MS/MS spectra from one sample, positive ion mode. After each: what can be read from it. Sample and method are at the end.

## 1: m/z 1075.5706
599.3937=9 C36H55O7+, 581.3841=10,
441.3726=11 C30H49O2+, 423.3620=100 C30H47O+,
405.3514=24 C30H45+, 365.3207=7 C27H41+,
229.1951=4 C17H25+, 217.1949=8 C16H25+,
203.1795=10 C15H23+, 201.1637=8 C15H21+,
189.1635=6 C14H21+, 177.1636=6 C13H21+,
163.0601=5 C6H11O5+, 159.0289=5 C6H7O5+,
147.0652=6 C6H11O4+, 145.0496=4,
141.0182=15 C6H5O4+, 129.0548=10 C6H9O3+,
115.0392=5 C5H7O3+, 109.1015=5 C8H13+,
97.0288=4 C5H5O2+, 85.0290=16 C4H5O2+
ID: [M+H]+ of C53H86O22; probably CC1OC(OC2CC(C)(C)CC3C4=CCC5C6(C)CCC(OC7OC(C(=O)O)C(O)C(O)C7OC7OC(CO)C(O)C(O)C7OC7OCC(O)C(O)C7O)C(C)(CO)C6CCC5(C)C4(C)CCC23C)C(O)C(O)C1O or a near isomer. Confidence 0.83. Eluted at 5.6 min.

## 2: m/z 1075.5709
599.3937=7 C36H55O7+, 581.3853=9,
441.3727=11 C30H49O2+, 423.3621=100 C30H47O+,
405.3515=23 C30H45+, 365.3200=5 C27H41+,
229.1950=5 C17H25+, 217.1954=9 C16H25+,
215.1789=4 C16H23+, 203.1797=11 C15H23+,
201.1638=9 C15H21+, 189.1637=6 C14H21+,
177.1637=7 C13H21+, 163.1481=5 C12H19+,
159.0291=4 C6H7O5+, 147.0652=6 C6H11O4+,
141.0182=17 C6H5O4+, 129.0546=10 C6H9O3+,
109.1014=7 C8H13+, 97.0289=5 C5H5O2+,
95.0861=5 C7H11+, 85.0289=19 C4H5O2+
ID: [M+H]+ of C53H86O22; probably CC1OC(OC2CC(C)(C)CC3C4=CCC5C6(C)CCC(OC7OC(C(=O)O)C(O)C(O)C7OC7OC(CO)C(O)C(O)C7OC7OCC(O)C(O)C7O)C(C)(CO)C6CCC5(C)C4(C)CCC23C)C(O)C(O)C1O or a near isomer. Confidence 0.83. Eluted at 5.6 min.

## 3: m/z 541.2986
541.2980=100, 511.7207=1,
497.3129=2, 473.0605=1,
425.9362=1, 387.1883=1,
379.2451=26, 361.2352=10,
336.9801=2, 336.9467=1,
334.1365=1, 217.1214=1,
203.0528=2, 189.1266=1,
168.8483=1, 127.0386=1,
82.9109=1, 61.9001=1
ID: Neutral losses: C6H10O5 to 379.2451, C6H12O6 to 361.2352. Eluted at 5.8 min.

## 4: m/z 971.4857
747.4699=13 C42H67O11+, 660.9033=7,
469.3313=100 C30H45O4+, 451.3204=93 C30H43O3+,
439.3209=13 C29H43O3+, 411.2879=11 C27H39O3+,
405.3146=9 C29H41O+, 303.1957=7 C19H27O3+,
301.1783=7, 289.1798=7 C18H25O3+,
275.1643=14 C17H23O3+, 263.1652=7 C16H23O3+,
189.1634=14 C14H21+, 163.0599=7 C6H11O5+,
159.0286=11 C6H7O5+, 149.1325=14 C11H17+,
141.0182=22 C6H5O4+, 129.0548=12 C6H9O3+,
111.0444=7 C6H7O2+, 109.1016=14 C8H13+,
95.0859=7 C7H11+, 85.0289=22 C4H5O2+
ID: [M+H]+ of C48H74O20; a weak lead is CC1OC(OC2C(OC3C(OC4CCC5(C)C(CCC6(C)C5CC=C5C7CC(C)(C(=O)O)CC(=O)C7(C)CCC56C)C4(C)CO)OC(C(=O)O)C(O)C3O)OC(CO)C(O)C2O)C(O)C(O)C1O or something close to it. Confidence 0.50. Eluted at 5.8 min.

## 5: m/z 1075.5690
599.3962=7 C36H55O7+, 581.3855=10,
441.3729=12 C30H49O2+, 423.3615=100 C30H47O+,
405.3520=23 C30H45+, 365.3201=5 C27H41+,
219.1748=5 C15H23O+, 217.1958=12 C16H25+,
203.1800=11 C15H23+, 201.1634=9 C15H21+,
191.1786=5 C14H23+, 189.1637=7 C14H21+,
159.0288=6 C6H7O5+, 149.1325=6 C11H17+,
147.0652=8 C6H11O4+, 145.0498=5 C6H9O4+,
141.0178=15 C6H5O4+, 129.0547=10 C6H9O3+,
115.0391=5 C5H7O3+, 109.1016=8 C8H13+,
95.0858=6 C7H11+, 85.0289=18 C4H5O2+
ID: [M+H]+ of C53H86O22; probably CC1OC(OC2CC(C)(C)CC3C4=CCC5C6(C)CCC(OC7OC(C(=O)O)C(O)C(O)C7OC7OC(CO)C(O)C(O)C7OC7OCC(O)C(O)C7O)C(C)(CO)C6CCC5(C)C4(C)CCC23C)C(O)C(O)C1O or a near isomer. Confidence 0.82. Eluted at 5.8 min.

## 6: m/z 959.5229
457.3670=31 C30H49O3+, 439.3570=100 C30H47O2+,
421.3460=45 C30H45O+, 233.1899=14 C16H25O+,
219.1744=15 C15H23O+, 217.1949=14 C16H25+,
215.1790=14 C16H23+, 205.1587=13 C14H21O+,
203.1794=21 C15H23+, 189.1640=14 C14H21+,
177.1635=14 C13H21+, 175.1482=16 C13H19+,
163.1479=12 C12H19+, 161.1322=13 C12H17+,
149.1320=13 C11H17+, 147.0653=15 C6H11O4+,
141.0182=35 C6H5O4+, 129.0547=25 C6H9O3+,
109.1014=23 C8H13+, 95.0860=13 C7H11+,
85.0289=43 C4H5O2+, 71.0498=13 C4H7O+
ID: [M+H]+ of C48H78O19; a weak lead is soyasaponin A3, CC1OC(OC2C(OC3C(OC4CCC5(C)C(CCC6(C)C5CC=C5C7CC(C)(C)C(O)C(O)C7(C)CCC56C)C4(C)CO)OC(C(=O)O)C(O)C3O)OC(CO)C(O)C2O)C(O)C(O)C1O or something close to it. Confidence 0.53. Eluted at 5.6 min.
Ranked candidates for C48H78O19 [M+H]+: CC1OC(OC2C(OC3C(OC4CCC5(C)C(CCC6(C)C5CC=C5C7CC(C)(CO)CC(O)C7(C)CCC56C)C4(C)CO)OC(C(=O)O)C(O)C3O)OC(CO)C(O)C2O)C(O)C(O)C1O, p=20%; soyasaponin A3, CC1OC(OC2C(OC3C(OC4CCC5(C)C(CCC6(C)C5CC=C5C7CC(C)(C)C(O)C(O)C7(C)CCC56C)C4(C)CO)OC(C(=O)O)C(O)C3O)OC(CO)C(O)C2O)C(O)C(O)C1O, p=10%; not listed, p=70%

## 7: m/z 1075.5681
1075.5570=18 C53H87O22+ precursor, 634.6072=6,
581.3790=11, 519.3421=6,
476.0099=7, 441.3725=16 C30H49O2+,
423.3610=100 C30H47O+, 408.3209=6,
405.3492=17, 290.7306=7,
217.1952=11 C16H25+, 203.1799=10 C15H23+,
201.1643=14 C15H21+, 187.1482=8 C14H19+,
177.1643=8 C13H21+, 147.0650=6 C6H11O4+,
141.0180=14 C6H5O4+, 109.1016=8 C8H13+,
95.0860=7 C7H11+, 94.9421=5,
85.0291=18 C4H5O2+
ID: [M+H]+ of C53H86O22; probably CC1OC(OC2CC(C)(C)CC3C4=CCC5C6(C)CCC(OC7OC(C(=O)O)C(O)C(O)C7OC7OC(CO)C(O)C(O)C7OC7OCC(O)C(O)C7O)C(C)(CO)C6CCC5(C)C4(C)CCC23C)C(O)C(O)C1O or a near isomer. Confidence 0.78. Eluted at 5.6 min.

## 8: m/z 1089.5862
599.3929=6 C36H55O7+, 581.3832=11,
441.3737=8 C30H49O2+, 423.3620=100 C30H47O+,
405.3517=25 C30H45+, 365.3195=6 C27H41+,
305.0868=6 C12H17O9+, 243.2114=6 C18H27+,
229.1955=6 C17H25+, 217.1951=10 C16H25+,
215.1788=6 C16H23+, 203.1796=10 C15H23+,
201.1640=12 C15H21+, 189.1640=7 C14H21+,
177.1635=8 C13H21+, 159.0289=7 C6H7O5+,
147.0652=16 C6H11O4+, 141.0183=17 C6H5O4+,
129.0547=22 C6H9O3+, 111.0443=8 C6H7O2+,
85.0290=35 C4H5O2+, 83.0498=5 C5H7O+
ID: [M+H]+ of C54H88O22; a weak lead is CC1OC(OC2C(OC3C(OC4CCC5(C)C(CCC6(C)C5CC=C5C7CC(C)(C)CC(OC8OC(C)C(O)C(O)C8O)C7(C)CCC56C)C4(C)CO)OC(C(=O)O)C(O)C3O)OC(CO)C(O)C2O)C(O)C(O)C1O or something close to it. Confidence 0.52. Eluted at 5.7 min.

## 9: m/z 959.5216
597.3785=12 C36H53O7+, 457.3677=48 C30H49O3+,
439.3572=100 C30H47O2+, 421.3466=64 C30H45O+,
381.3152=12 C27H41O+, 233.1901=21 C16H25O+,
219.1756=14, 217.1954=11 C16H25+,
215.1797=15 C16H23+, 207.1744=23 C14H23O+,
205.1584=20 C14H21O+, 203.1796=13 C15H23+,
201.1637=19 C15H21+, 189.1640=23 C14H21+,
161.1326=12 C12H17+, 159.0290=13 C6H7O5+,
149.1324=17 C11H17+, 147.0651=16 C6H11O4+,
141.0184=38 C6H5O4+, 129.0548=24 C6H9O3+,
109.1015=18 C8H13+, 85.0289=43 C4H5O2+
ID: [M+H]+ of C48H78O19; a weak lead is soyasaponin A3, CC1OC(OC2C(OC3C(OC4CCC5(C)C(CCC6(C)C5CC=C5C7CC(C)(C)C(O)C(O)C7(C)CCC56C)C4(C)CO)OC(C(=O)O)C(O)C3O)OC(CO)C(O)C2O)C(O)C(O)C1O or something close to it. Confidence 0.53. Eluted at 5.6 min.
Ranked candidates for C48H78O19 [M+H]+: CC1OC(OC2C(OC3C(OC4CCC5(C)C(CCC6(C)C5CC=C5C7CC(C)(CO)CC(O)C7(C)CCC56C)C4(C)CO)OC(C(=O)O)C(O)C3O)OC(CO)C(O)C2O)C(O)C(O)C1O, p=20%; soyasaponin A3, CC1OC(OC2C(OC3C(OC4CCC5(C)C(CCC6(C)C5CC=C5C7CC(C)(C)C(O)C(O)C7(C)CCC56C)C4(C)CO)OC(C(=O)O)C(O)C3O)OC(CO)C(O)C2O)C(O)C(O)C1O, p=10%; not listed, p=70%

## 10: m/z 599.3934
599.3950=84 C36H55O7+ precursor, 423.3624=65 C30H47O+,
405.3517=99 C30H45+, 229.1950=39 C17H25+,
217.1950=70 C16H25+, 215.1794=57 C16H23+,
203.1794=100 C15H23+, 201.1637=75 C15H21+,
191.1792=35 C14H23+, 189.1637=72 C14H21+,
187.1480=31 C14H19+, 177.1637=56 C13H21+,
175.1482=45 C13H19+, 163.1480=42 C12H19+,
161.1323=41 C12H17+, 149.1326=38 C11H17+,
141.0182=39 C6H5O4+, 135.1168=43 C10H15+,
121.1012=37 C9H13+, 109.1015=62 C8H13+,
107.0859=29 C8H11+, 95.0860=65 C7H11+
ID: [M+H-2H2O]+ of C36H58O9; a weak lead is soyasapogenol B 3-O-beta-glucuronide, CC1(C)CC(O)C2(C)CCC3(C)C(=CCC4C5(C)CCC(OC6OC(C(=O)O)C(O)C(O)C6O)C(C)(CO)C5CCC43C)C2C1 or something close to it. Confidence 0.51. Eluted at 5.7 min.
Ranked candidates for C36H58O9 [M+H-2H2O]+: soyasapogenol B 3-O-beta-glucuronide, CC1(C)CC(O)C2(C)CCC3(C)C(=CCC4C5(C)CCC(OC6OC(C(=O)O)C(O)C(O)C6O)C(C)(CO)C5CCC43C)C2C1, p=24%; not listed, p=76%

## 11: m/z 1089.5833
599.3932=9 C36H55O7+, 581.3835=10,
441.3730=8 C30H49O2+, 423.3618=100 C30H47O+,
405.3518=28 C30H45+, 365.3205=5 C27H41+,
305.0855=8 C12H17O9+, 269.2267=5 C20H29+,
217.1952=11 C16H25+, 203.1795=13 C15H23+,
201.1635=12 C15H21+, 189.1634=6 C14H21+,
177.1637=6 C13H21+, 163.0600=5 C6H11O5+,
159.0289=8 C6H7O5+, 147.0651=15 C6H11O4+,
141.0182=20 C6H5O4+, 129.0546=24 C6H9O3+,
111.0444=8 C6H7O2+, 109.1013=7 C8H13+,
95.0859=7 C7H11+, 85.0290=34 C4H5O2+
ID: [M+H]+ of C54H88O22; a weak lead is CC1OC(OC2C(OC3C(OC4CCC5(C)C(CCC6(C)C5CC=C5C7CC(C)(C)CC(OC8OC(C)C(O)C(O)C8O)C7(C)CCC56C)C4(C)CO)OC(C(=O)O)C(O)C3O)OC(CO)C(O)C2O)C(O)C(O)C1O or something close to it. Confidence 0.52. Eluted at 5.7 min.

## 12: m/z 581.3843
581.3843=100 C36H53O6+ precursor, 405.3512=27 C30H45+,
269.2261=24 C20H29+, 257.2263=16 C19H29+,
243.2108=21 C18H27+, 229.1952=25 C17H25+,
217.1951=27 C16H25+, 215.1795=30 C16H23+,
203.1794=39 C15H23+, 201.1638=36 C15H21+,
191.1793=16 C14H23+, 189.1638=31 C14H21+,
177.1637=36 C13H21+, 175.1482=17 C13H19+,
163.1481=23 C12H19+, 161.1327=17 C12H17+,
149.1326=16 C11H17+, 135.1168=29 C10H15+,
121.1013=21 C9H13+, 109.1015=29 C8H13+,
107.0859=17 C8H11+, 95.0860=30 C7H11+
ID: Tentative composition C36H53O6+. Confidence 0.78. Eluted at 5.7 min.

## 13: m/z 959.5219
597.3782=18 C36H53O7+, 457.3676=74 C30H49O3+,
439.3572=100 C30H47O2+, 421.3463=72 C30H45O+,
409.3467=13 C29H45O+, 381.3141=14 C27H41O+,
233.1899=20 C16H25O+, 215.1791=20 C16H23+,
207.1743=32 C14H23O+, 205.1586=27 C14H21O+,
203.1794=17 C15H23+, 201.1639=16 C15H21+,
193.1587=14 C13H21O+, 189.1640=26 C14H21+,
163.0598=12 C6H11O5+, 159.0288=13 C6H7O5+,
149.1325=26 C11H17+, 147.0647=14 C6H11O4+,
141.0181=38 C6H5O4+, 129.0546=27 C6H9O3+,
109.1015=17 C8H13+, 85.0289=43 C4H5O2+
ID: [M+H]+ of C48H78O19; a weak lead is soyasaponin A3, CC1OC(OC2C(OC3C(OC4CCC5(C)C(CCC6(C)C5CC=C5C7CC(C)(C)C(O)C(O)C7(C)CCC56C)C4(C)CO)OC(C(=O)O)C(O)C3O)OC(CO)C(O)C2O)C(O)C(O)C1O or something close to it. Confidence 0.53. Eluted at 5.7 min.
Ranked candidates for C48H78O19 [M+H]+: CC1OC(OC2C(OC3C(OC4CCC5(C)C(CCC6(C)C5CC=C5C7CC(C)(CO)CC(O)C7(C)CCC56C)C4(C)CO)OC(C(=O)O)C(O)C3O)OC(CO)C(O)C2O)C(O)C(O)C1O, p=20%; soyasaponin A3, CC1OC(OC2C(OC3C(OC4CCC5(C)C(CCC6(C)C5CC=C5C7CC(C)(C)C(O)C(O)C7(C)CCC56C)C4(C)CO)OC(C(=O)O)C(O)C3O)OC(CO)C(O)C2O)C(O)C(O)C1O, p=10%; not listed, p=70%

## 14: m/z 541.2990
541.2982=100 C26H46NaO10+ precursor, 523.2874=1 C26H44NaO9+ loss of H2O,
389.0652=1, 379.2451=11 C20H36NaO5+,
361.2349=12 C20H34NaO4+, 336.9806=2,
230.2435=1, 203.0521=3 C6H12NaO6+,
82.9025=1, 70.0657=1,
52.0094=1
ID: Tentative composition C26H46NaO10+. This ion alone may not settle the call. Confidence 0.57. Eluted at 5.8 min.

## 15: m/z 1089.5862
478.2573=7, 441.3733=15 C30H49O2+,
423.3626=100 C30H47O+, 405.3506=26 C30H45+,
365.3173=9, 334.3627=6,
323.6530=7, 217.1960=9 C16H25+,
215.1803=10 C16H23+, 203.1793=16 C15H23+,
201.1639=9 C15H21+, 189.1634=7 C14H21+,
163.0597=7 C6H11O5+, 159.0290=11 C6H7O5+,
147.1173=6 C11H15+, 147.0648=14 C6H11O4+,
145.0492=8 C6H9O4+, 141.0183=20 C6H5O4+,
129.0546=22 C6H9O3+, 111.0443=12 C6H7O2+,
109.1013=6 C8H13+, 85.0290=24 C4H5O2+
ID: [M+H]+ of C54H88O22; a weak lead is CC1OC(OC2C(OC3C(OC4CCC5(C)C(CCC6(C)C5CC=C5C7CC(C)(C)CC(OC8OC(C)C(O)C(O)C8O)C7(C)CCC56C)C4(C)CO)OC(C(=O)O)C(O)C3O)OC(CO)C(O)C2O)C(O)C(O)C1O or something close to it. Confidence 0.52. Eluted at 5.8 min.

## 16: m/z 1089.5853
599.3929=6 C36H55O7+, 581.3794=11,
441.3713=14 C30H49O2+, 423.3617=100 C30H47O+,
405.3514=25 C30H45+, 365.3202=7 C27H41+,
305.0858=6 C12H17O9+, 217.1958=11 C16H25+,
203.1795=13 C15H23+, 201.1638=11 C15H21+,
189.1640=6 C14H21+, 177.1635=5 C13H21+,
159.0289=6 C6H7O5+, 147.0650=15 C6H11O4+,
145.0496=6 C6H9O4+, 141.0179=17 C6H5O4+,
129.0546=20 C6H9O3+, 111.0445=7 C6H7O2+,
109.1015=6 C8H13+, 95.0857=5 C7H11+,
85.0289=32 C4H5O2+, 83.0497=6 C5H7O+
ID: [M+H]+ of C54H88O22; a weak lead is CC1OC(OC2C(OC3C(OC4CCC5(C)C(CCC6(C)C5CC=C5C7CC(C)(C)CC(OC8OC(C)C(O)C(O)C8O)C7(C)CCC56C)C4(C)CO)OC(C(=O)O)C(O)C3O)OC(CO)C(O)C2O)C(O)C(O)C1O or something close to it. Confidence 0.52. Eluted at 5.8 min.

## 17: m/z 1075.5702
599.3943=11 C36H55O7+, 581.3834=11,
441.3726=14 C30H49O2+, 423.3621=100 C30H47O+,
405.3517=26 C30H45+, 365.3190=6 C27H41+,
243.2112=5 C18H27+, 229.1949=5 C17H25+,
217.1950=10 C16H25+, 203.1794=14 C15H23+,
201.1636=12 C15H21+, 189.1640=8 C14H21+,
177.1638=7 C13H21+, 163.1481=5 C12H19+,
159.0293=6 C6H7O5+, 147.0652=7 C6H11O4+,
141.0181=15 C6H5O4+, 129.0548=12 C6H9O3+,
111.0445=5 C6H7O2+, 109.1016=7 C8H13+,
95.0858=5 C7H11+, 85.0289=20 C4H5O2+
ID: [M+H]+ of C53H86O22; probably CC1OC(OC2CC(C)(C)CC3C4=CCC5C6(C)CCC(OC7OC(C(=O)O)C(O)C(O)C7OC7OC(CO)C(O)C(O)C7OC7OCC(O)C(O)C7O)C(C)(CO)C6CCC5(C)C4(C)CCC23C)C(O)C(O)C1O or a near isomer. Confidence 0.83. Eluted at 5.6 min.

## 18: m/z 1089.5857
599.3908=11, 581.3831=8,
441.3736=18 C30H49O2+, 423.3619=100 C30H47O+,
405.3520=23 C30H45+, 305.0870=5 C12H17O9+,
219.1748=6 C15H23O+, 217.1948=11 C16H25+,
215.1796=5 C16H23+, 203.1786=13 C15H23+,
201.1636=12 C15H21+, 189.1640=7 C14H21+,
177.1636=6 C13H21+, 163.0600=5 C6H11O5+,
159.0287=5 C6H7O5+, 147.0651=10 C6H11O4+,
141.0185=20 C6H5O4+, 129.0546=19 C6H9O3+,
111.0443=7 C6H7O2+, 109.1012=6 C8H13+,
95.0859=7 C7H11+, 85.0290=25 C4H5O2+
ID: [M+H]+ of C54H88O22; a weak lead is CC1OC(OC2C(OC3C(OC4CCC5(C)C(CCC6(C)C5CC=C5C7CC(C)(C)CC(OC8OC(C)C(O)C(O)C8O)C7(C)CCC56C)C4(C)CO)OC(C(=O)O)C(O)C3O)OC(CO)C(O)C2O)C(O)C(O)C1O or something close to it. Confidence 0.52. Eluted at 5.8 min.

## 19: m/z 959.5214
457.3674=35 C30H49O3+, 439.3570=100 C30H47O2+,
421.3462=44 C30H45O+, 233.1898=14 C16H25O+,
219.1742=14 C15H23O+, 217.1949=14 C16H25+,
215.1795=14 C16H23+, 205.1588=13 C14H21O+,
203.1795=19 C15H23+, 201.1637=11 C15H21+,
189.1638=14 C14H21+, 177.1638=11 C13H21+,
161.1324=11 C12H17+, 159.0287=11 C6H7O5+,
149.1326=12 C11H17+, 147.0651=14 C6H11O4+,
141.0182=29 C6H5O4+, 129.0547=23 C6H9O3+,
109.1015=21 C8H13+, 95.0860=13 C7H11+,
85.0289=41 C4H5O2+, 71.0498=11 C4H7O+
ID: [M+H]+ of C48H78O19; a weak lead is soyasaponin A3, CC1OC(OC2C(OC3C(OC4CCC5(C)C(CCC6(C)C5CC=C5C7CC(C)(C)C(O)C(O)C7(C)CCC56C)C4(C)CO)OC(C(=O)O)C(O)C3O)OC(CO)C(O)C2O)C(O)C(O)C1O or something close to it. Confidence 0.53. Eluted at 5.6 min.
Ranked candidates for C48H78O19 [M+H]+: CC1OC(OC2C(OC3C(OC4CCC5(C)C(CCC6(C)C5CC=C5C7CC(C)(CO)CC(O)C7(C)CCC56C)C4(C)CO)OC(C(=O)O)C(O)C3O)OC(CO)C(O)C2O)C(O)C(O)C1O, p=20%; soyasaponin A3, CC1OC(OC2C(OC3C(OC4CCC5(C)C(CCC6(C)C5CC=C5C7CC(C)(C)C(O)C(O)C7(C)CCC56C)C4(C)CO)OC(C(=O)O)C(O)C3O)OC(CO)C(O)C2O)C(O)C(O)C1O, p=10%; not listed, p=70%

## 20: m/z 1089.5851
599.3940=7 C36H55O7+, 581.3832=10,
441.3724=8 C30H49O2+, 423.3618=100 C30H47O+,
405.3513=27 C30H45+, 365.3200=6 C27H41+,
305.0865=7 C12H17O9+, 217.1950=10 C16H25+,
215.1794=5 C16H23+, 203.1794=14 C15H23+,
201.1637=12 C15H21+, 189.1637=8 C14H21+,
177.1637=8 C13H21+, 159.0288=7 C6H7O5+,
147.0651=15 C6H11O4+, 141.0182=19 C6H5O4+,
129.0547=25 C6H9O3+, 111.0443=9 C6H7O2+,
109.1014=7 C8H13+, 95.0859=6 C7H11+,
85.0289=37 C4H5O2+, 83.0497=6 C5H7O+
ID: [M+H]+ of C54H88O22; a weak lead is CC1OC(OC2C(OC3C(OC4CCC5(C)C(CCC6(C)C5CC=C5C7CC(C)(C)CC(OC8OC(C)C(O)C(O)C8O)C7(C)CCC56C)C4(C)CO)OC(C(=O)O)C(O)C3O)OC(CO)C(O)C2O)C(O)C(O)C1O or something close to it. Confidence 0.52. Eluted at 5.7 min.

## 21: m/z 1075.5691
599.3940=9 C36H55O7+, 581.3833=12,
441.3723=14 C30H49O2+, 423.3618=100 C30H47O+,
405.3513=28 C30H45+, 365.3188=6 C27H41+,
217.1949=13 C16H25+, 215.1793=6 C16H23+,
203.1794=15 C15H23+, 201.1635=11 C15H21+,
189.1639=6 C14H21+, 177.1638=8 C13H21+,
163.0602=6 C6H11O5+, 147.0649=7 C6H11O4+,
141.0182=15 C6H5O4+, 133.0495=6 C5H9O4+,
129.0547=11 C6H9O3+, 115.0393=8 C5H7O3+,
109.1016=7 C8H13+, 97.0287=6 C5H5O2+,
95.0861=6 C7H11+, 85.0289=19 C4H5O2+
ID: [M+H]+ of C53H86O22; probably CC1OC(OC2CC(C)(C)CC3C4=CCC5C6(C)CCC(OC7OC(C(=O)O)C(O)C(O)C7OC7OC(CO)C(O)C(O)C7OC7OCC(O)C(O)C7O)C(C)(CO)C6CCC5(C)C4(C)CCC23C)C(O)C(O)C1O or a near isomer. Confidence 0.83. Eluted at 5.8 min.

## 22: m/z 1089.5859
599.3934=9 C36H55O7+, 581.3826=10,
441.3740=13 C30H49O2+, 423.3618=100 C30H47O+,
405.3512=18 C30H45+, 365.3222=8 C27H41+,
305.0876=5 C12H17O9+, 217.1950=9 C16H25+,
215.1792=5 C16H23+, 203.1795=12 C15H23+,
201.1637=8 C15H21+, 191.1792=6 C14H23+,
189.1634=8 C14H21+, 177.1638=5 C13H21+,
159.0285=7 C6H7O5+, 147.0653=11 C6H11O4+,
141.0180=17 C6H5O4+, 129.0547=20 C6H9O3+,
111.0444=7 C6H7O2+, 109.1014=7 C8H13+,
95.0861=6 C7H11+, 85.0290=24 C4H5O2+
ID: [M+H]+ of C54H88O22; a weak lead is CC1OC(OC2C(OC3C(OC4CCC5(C)C(CCC6(C)C5CC=C5C7CC(C)(C)CC(OC8OC(C)C(O)C(O)C8O)C7(C)CCC56C)C4(C)CO)OC(C(=O)O)C(O)C3O)OC(CO)C(O)C2O)C(O)C(O)C1O or something close to it. Confidence 0.52. Eluted at 5.8 min.

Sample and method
Species: Dalea mollis
Instrument: Orbitrap Fusion
Study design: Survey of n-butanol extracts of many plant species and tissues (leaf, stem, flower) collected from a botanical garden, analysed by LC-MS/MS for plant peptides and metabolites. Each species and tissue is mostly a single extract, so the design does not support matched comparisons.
Setting: botanical garden, adult live plants
Project: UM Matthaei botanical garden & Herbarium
Keywords: Plant peptides
